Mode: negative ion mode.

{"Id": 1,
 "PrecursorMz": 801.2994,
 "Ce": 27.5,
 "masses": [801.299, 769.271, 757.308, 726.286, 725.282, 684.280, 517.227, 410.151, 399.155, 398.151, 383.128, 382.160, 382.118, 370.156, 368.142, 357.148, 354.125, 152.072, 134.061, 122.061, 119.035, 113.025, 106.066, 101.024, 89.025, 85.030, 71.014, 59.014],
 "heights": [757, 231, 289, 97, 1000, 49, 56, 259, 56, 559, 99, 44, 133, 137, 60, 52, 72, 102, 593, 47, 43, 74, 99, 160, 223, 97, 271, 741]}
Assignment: Fragments with one fitting formula: 152.072 C8H10NO2-, 113.025 C5H5O3-, 106.066 C7H8N-, 101.024 C4H5O3-, 89.025 C3H5O3-, 85.030 C4H5O2-, 71.014 C3H3O2-, 59.014 C2H3O2-.

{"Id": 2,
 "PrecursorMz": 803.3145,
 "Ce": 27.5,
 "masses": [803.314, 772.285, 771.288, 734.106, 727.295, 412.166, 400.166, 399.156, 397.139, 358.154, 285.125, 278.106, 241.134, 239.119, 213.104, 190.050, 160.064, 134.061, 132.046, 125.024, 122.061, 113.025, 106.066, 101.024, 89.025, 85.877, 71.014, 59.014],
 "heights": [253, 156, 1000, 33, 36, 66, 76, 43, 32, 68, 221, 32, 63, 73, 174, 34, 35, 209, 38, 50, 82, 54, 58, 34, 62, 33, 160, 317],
 "ann": ["C41H47N4O13- (precursor)", "", "C40H43N4O12- (loss of CH4O)", "", "", "C25H22N3O3-", "C24H22N3O3-", "C21H23N2O6-", "", "", "C16H17N2O3-", "", "C15H17N2O-", "C15H15N2O-", "C13H13N2O-", "", "", "C8H8NO-", "", "C6H5O3-", "C7H8NO-", "C5H5O3-", "C7H8N-", "", "C3H5O3-", "", "C3H3O2-", "C2H3O2-"]}
Assignment: [M-H]- of C41H48N4O13; a weak lead is Ep-PxB-5, C=CC1=C(C)C(=Cc2[nH]c(C3c4[nH]c(Cc5[nH]c(C=O)c(C)c5CCOC5OC(CO)C(O)C(O)C5O)c(C)c4C(=O)C3C(=O)OC)c(CCC(=O)O)c2C)NC1=O or something close to it.
Candidates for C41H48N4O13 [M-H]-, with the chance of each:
- Ep-PxB-5, C=CC1=C(C)C(=Cc2[nH]c(C3c4[nH]c(Cc5[nH]c(C=O)c(C)c5CCOC5OC(CO)C(O)C(O)C5O)c(C)c4C(=O)C3C(=O)OC)c(CCC(=O)O)c2C)NC1=O (51%)
- none of these (49%)

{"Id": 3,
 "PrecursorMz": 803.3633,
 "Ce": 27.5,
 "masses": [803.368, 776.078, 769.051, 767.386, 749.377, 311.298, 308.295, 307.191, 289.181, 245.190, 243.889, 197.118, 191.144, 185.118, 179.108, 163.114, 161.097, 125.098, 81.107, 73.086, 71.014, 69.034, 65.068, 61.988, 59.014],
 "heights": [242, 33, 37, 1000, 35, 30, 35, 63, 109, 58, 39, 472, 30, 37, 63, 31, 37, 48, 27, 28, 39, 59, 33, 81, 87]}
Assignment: Mass differences fit HCl to 767.386. Fragments with one fitting formula: 69.034 C4H5O-, 59.014 C2H3O2-.

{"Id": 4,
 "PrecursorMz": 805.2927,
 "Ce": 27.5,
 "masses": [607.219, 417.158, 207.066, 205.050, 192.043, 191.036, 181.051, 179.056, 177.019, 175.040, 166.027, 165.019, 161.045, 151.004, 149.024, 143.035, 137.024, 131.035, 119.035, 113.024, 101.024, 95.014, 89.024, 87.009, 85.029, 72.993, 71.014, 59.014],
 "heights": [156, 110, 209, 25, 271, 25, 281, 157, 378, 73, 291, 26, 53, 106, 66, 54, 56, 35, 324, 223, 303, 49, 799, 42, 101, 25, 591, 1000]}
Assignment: Fragments with one fitting formula: 143.035 C6H7O4-, 119.035 C4H7O4-, 113.024 C5H5O3-, 101.024 C4H5O3-, 89.024 C3H5O3-, 85.029 C4H5O2-, 71.014 C3H3O2-, 59.014 C2H3O2-.

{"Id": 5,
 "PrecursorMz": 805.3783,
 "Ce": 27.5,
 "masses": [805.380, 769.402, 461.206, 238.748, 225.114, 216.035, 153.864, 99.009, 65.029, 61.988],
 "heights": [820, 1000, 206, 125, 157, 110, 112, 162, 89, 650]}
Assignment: Mass differences fit HCl to 769.402. Fragments with one fitting formula: 99.009 C4H3O3-.

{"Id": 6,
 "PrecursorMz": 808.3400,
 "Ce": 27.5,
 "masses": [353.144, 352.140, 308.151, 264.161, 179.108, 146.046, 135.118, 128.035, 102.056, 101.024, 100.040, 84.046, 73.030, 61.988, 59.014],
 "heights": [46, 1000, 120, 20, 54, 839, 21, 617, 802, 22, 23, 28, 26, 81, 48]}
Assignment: Fragments with one fitting formula: 146.046 C5H8NO4-, 128.035 C5H6NO3-, 102.056 C4H8NO2-.

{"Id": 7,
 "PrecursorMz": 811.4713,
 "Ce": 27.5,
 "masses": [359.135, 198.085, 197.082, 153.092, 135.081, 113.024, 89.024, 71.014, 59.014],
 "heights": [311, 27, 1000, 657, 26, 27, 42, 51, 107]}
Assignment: Fragments with one fitting formula: 71.014 C3H3O2-, 59.014 C2H3O2-.

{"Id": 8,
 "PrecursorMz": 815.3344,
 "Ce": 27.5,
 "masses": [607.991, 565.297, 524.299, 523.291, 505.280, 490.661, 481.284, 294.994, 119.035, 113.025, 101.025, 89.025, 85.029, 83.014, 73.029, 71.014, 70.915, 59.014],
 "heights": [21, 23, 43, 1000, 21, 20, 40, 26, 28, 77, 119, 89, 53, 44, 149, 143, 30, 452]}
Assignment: Fragments with one fitting formula: 113.025 C5H5O3-, 101.025 C4H5O3-, 89.025 C3H5O3-, 85.029 C4H5O2-, 73.029 C3H5O2-, 71.014 C3H3O2-, 59.014 C2H3O2-.

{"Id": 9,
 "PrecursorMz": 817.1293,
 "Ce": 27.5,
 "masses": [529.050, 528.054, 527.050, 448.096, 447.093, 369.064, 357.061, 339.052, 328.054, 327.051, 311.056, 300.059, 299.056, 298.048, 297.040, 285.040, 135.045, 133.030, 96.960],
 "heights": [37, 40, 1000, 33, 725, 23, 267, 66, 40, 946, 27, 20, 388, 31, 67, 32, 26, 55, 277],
 "ann": ["", "", "C21H19O14S-", "", "C21H19O11-", "", "C18H13O8-", "C18H11O7-", "", "C17H11O7-", "", "", "C16H11O6-", "", "C16H9O6-", "", "", "C8H5O2-", "HO4S-"]}
Assignment: Tentative composition C36H33O20S-.

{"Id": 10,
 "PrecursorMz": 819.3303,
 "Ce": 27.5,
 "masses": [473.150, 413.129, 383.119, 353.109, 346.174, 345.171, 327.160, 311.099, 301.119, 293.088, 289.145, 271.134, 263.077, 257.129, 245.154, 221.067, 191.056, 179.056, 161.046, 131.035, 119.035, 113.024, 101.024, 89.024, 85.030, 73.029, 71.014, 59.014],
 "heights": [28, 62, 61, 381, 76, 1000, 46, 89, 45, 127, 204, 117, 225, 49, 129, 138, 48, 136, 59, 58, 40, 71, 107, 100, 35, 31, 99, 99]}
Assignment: Fragments with one fitting formula: 131.035 C5H7O4-, 113.024 C5H5O3-, 101.024 C4H5O3-, 89.024 C3H5O3-, 71.014 C3H3O2-, 59.014 C2H3O2-.

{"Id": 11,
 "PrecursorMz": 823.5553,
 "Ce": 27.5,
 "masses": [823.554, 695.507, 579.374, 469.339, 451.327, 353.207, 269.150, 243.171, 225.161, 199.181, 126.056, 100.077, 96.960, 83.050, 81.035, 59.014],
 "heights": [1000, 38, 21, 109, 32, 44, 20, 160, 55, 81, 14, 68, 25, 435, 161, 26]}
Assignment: Fragments with one fitting formula: 100.077 C5H10NO-, 83.050 C5H7O-, 81.035 C5H5O-, 59.014 C2H3O2-.

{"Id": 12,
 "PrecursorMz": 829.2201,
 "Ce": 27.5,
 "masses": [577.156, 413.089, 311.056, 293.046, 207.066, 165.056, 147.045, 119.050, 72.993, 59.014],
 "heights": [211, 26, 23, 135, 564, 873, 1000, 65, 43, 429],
 "ann": ["C27H29O14-", "", "", "C17H9O5-", "C11H11O4-", "C9H9O3-", "C9H7O2-", "C8H7O-", "C2HO3-", "C2H3O2-"]}
Assignment: Tentative composition C39H41O20-.

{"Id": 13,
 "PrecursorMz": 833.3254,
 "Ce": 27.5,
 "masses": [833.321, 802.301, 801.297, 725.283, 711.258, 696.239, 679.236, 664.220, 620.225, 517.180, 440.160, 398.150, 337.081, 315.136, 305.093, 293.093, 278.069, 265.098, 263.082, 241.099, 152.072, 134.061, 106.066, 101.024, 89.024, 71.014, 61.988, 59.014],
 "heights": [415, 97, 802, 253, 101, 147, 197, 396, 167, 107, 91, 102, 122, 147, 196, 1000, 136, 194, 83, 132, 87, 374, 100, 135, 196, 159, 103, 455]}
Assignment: Fragments with one fitting formula: 152.072 C8H10NO2-, 106.066 C7H8N-, 101.024 C4H5O3-, 89.024 C3H5O3-, 71.014 C3H3O2-, 59.014 C2H3O2-.

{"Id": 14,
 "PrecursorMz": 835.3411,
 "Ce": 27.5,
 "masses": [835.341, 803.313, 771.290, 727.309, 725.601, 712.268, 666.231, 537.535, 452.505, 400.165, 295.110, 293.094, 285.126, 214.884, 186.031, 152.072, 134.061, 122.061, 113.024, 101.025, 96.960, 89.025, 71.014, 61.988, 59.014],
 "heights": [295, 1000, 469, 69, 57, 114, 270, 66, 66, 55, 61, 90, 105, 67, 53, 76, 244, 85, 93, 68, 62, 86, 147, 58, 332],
 "ann": ["C42H51N4O14- (precursor)", "C41H47N4O13- (loss of CH4O)", "C40H43N4O12- (loss of C2H8O2)", "C37H47N2O13-", "", "", "C33H36N3O12-", "", "", "", "C17H15N2O3-", "C17H13N2O3-", "", "", "", "C8H10NO2-", "C8H8NO-", "C7H8NO-", "C5H5O3-", "C4H5O3-", "", "C3H5O3-", "C3H3O2-", "", "C2H3O2-"]}
Assignment: Tentative composition C42H51N4O14-.

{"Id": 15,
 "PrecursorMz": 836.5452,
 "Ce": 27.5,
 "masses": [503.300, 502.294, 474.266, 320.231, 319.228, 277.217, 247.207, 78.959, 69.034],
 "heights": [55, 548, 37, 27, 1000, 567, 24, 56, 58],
 "ann": ["", "C25H45NO7P-", "", "", "C20H31O3-", "C18H29O2-", "", "O3P-", "C4H5O-"]}
Assignment: Ion C46H79NO10P-, likely [M-H]- of C46H80NO10P; structure open.

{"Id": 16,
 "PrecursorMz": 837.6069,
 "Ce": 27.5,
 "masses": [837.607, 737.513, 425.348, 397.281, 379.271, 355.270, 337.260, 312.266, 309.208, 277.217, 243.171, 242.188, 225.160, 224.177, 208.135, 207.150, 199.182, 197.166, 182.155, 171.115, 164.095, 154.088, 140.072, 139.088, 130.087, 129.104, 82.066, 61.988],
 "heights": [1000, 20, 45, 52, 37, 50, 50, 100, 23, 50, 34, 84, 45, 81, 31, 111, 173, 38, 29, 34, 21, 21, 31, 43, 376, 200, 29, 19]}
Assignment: Fragments with one fitting formula: 171.115 C8H15N2O2-, 154.088 C8H12NO2-, 140.072 C7H10NO2-, 139.088 C7H11N2O-, 130.087 C6H12NO2-, 129.104 C6H13N2O-, 82.066 C5H8N-.

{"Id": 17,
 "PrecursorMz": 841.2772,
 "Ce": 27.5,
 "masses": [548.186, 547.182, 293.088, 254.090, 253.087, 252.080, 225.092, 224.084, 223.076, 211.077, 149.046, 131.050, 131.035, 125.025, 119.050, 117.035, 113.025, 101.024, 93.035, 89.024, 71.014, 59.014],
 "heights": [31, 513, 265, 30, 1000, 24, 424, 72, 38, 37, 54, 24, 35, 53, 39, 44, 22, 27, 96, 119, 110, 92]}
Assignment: Fragments with one fitting formula: 149.046 C5H9O5-, 125.025 C6H5O3-, 93.035 C6H5O-, 89.024 C3H5O3-, 71.014 C3H3O2-, 59.014 C2H3O2-.

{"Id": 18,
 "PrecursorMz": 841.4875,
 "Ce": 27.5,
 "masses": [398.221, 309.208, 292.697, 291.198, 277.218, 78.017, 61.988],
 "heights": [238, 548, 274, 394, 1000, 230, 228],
 "ann": ["", "C18H29O4-", "", "", "C18H29O2-", "", ""]}
Assignment: Tentative composition C44H74O13P-.

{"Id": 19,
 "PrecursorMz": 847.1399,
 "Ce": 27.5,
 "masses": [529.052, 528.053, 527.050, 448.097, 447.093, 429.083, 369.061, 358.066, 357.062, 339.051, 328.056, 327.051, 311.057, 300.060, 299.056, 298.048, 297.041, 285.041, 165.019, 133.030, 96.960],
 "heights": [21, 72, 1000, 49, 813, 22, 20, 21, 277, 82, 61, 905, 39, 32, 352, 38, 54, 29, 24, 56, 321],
 "ann": ["", "", "C21H19O14S-", "", "C21H19O11-", "", "", "", "C18H13O8-", "C18H11O7-", "", "C17H11O7-", "", "", "C16H11O6-", "", "C16H9O6-", "", "", "C8H5O2-", "HO4S-"]}
Assignment: Tentative composition C37H35O21S-.

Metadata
Species named by the depositors: Sagittaria trifolia
Instrument: Q Exactive
Dataset: Reference metabolome of Sagittaria trifolia, several tissues, redundant spectra removed
